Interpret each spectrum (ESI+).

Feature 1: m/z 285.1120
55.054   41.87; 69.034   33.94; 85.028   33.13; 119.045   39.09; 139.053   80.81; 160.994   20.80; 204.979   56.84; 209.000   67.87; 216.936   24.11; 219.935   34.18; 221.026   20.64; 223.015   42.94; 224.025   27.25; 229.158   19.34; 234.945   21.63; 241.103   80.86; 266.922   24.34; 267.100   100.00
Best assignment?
Tentative composition C17H17O4+. Much of the strong signal is not assigned to this ion. Elutes at 8.7 min.

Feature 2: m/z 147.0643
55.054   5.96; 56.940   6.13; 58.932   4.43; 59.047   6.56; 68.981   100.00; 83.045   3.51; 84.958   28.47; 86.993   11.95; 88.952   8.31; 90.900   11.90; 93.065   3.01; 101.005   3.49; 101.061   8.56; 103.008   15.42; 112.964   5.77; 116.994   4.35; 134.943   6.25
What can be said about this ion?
Likely formula C6H10O4 ([M+H]+, ion C6H11O4+). Much of the strong signal is not assigned to this ion. Elutes at 8.7 min.

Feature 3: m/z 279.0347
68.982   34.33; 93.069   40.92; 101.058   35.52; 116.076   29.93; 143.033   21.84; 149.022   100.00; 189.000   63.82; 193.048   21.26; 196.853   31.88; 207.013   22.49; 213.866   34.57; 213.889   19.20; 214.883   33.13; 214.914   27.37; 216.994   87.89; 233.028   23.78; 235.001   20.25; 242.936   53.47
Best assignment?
Mass differences fit CH2O2 to 233.028. No confident formula. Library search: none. Elutes at 8.7 min.

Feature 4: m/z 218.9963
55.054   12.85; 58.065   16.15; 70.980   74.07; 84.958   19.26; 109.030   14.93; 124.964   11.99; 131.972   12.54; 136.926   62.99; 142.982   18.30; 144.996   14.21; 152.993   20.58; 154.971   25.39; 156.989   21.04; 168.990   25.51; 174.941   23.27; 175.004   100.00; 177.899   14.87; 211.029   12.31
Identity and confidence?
Mass differences fit C2H2O3 to 144.996. No confident formula. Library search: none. Elutes at 8.8 min.

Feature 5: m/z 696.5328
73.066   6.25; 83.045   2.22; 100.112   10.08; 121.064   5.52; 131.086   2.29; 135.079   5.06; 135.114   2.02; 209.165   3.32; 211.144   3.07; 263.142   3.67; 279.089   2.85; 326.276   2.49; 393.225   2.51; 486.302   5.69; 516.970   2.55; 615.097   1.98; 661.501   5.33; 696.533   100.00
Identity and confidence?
No confident formula. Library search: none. Elutes at 8.8 min.

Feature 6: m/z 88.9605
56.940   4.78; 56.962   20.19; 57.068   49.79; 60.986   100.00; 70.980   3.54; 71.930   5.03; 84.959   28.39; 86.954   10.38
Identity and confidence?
Likely inorganic or metal-containing ion. Estimated probability 0.80. Elutes at 9.0 min.

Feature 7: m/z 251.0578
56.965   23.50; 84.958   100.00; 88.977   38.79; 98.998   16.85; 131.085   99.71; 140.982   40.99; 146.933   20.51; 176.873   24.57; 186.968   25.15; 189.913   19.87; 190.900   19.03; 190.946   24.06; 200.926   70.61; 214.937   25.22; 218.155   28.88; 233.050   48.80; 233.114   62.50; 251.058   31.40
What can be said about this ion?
No confident formula. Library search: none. Elutes at 9.3 min.

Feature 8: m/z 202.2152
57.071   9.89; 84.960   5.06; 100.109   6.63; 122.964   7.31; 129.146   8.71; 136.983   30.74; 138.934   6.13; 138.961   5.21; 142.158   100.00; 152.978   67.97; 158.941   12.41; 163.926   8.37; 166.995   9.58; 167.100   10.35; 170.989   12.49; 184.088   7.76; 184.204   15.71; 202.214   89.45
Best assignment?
Likely formula C12H27NO ([M+H]+, ion C12H28NO+). Elutes at 9.3 min.

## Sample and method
Species: Mus musculus
Acquired on: 6545 Q-TOF LC/MS
This injection: health: ARDS model; extract: chloroform-methanol-water (1:3:1); latitude and longitude as deposited: 40.00 N, 83.02 W; treatment: sham (no EV treatment); material: bronchoalveolar lavage fluid
Title: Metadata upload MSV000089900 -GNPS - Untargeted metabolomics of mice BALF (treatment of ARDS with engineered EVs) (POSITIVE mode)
Keywords: BALF, Mouse, ARDS, Extracellular vesicles
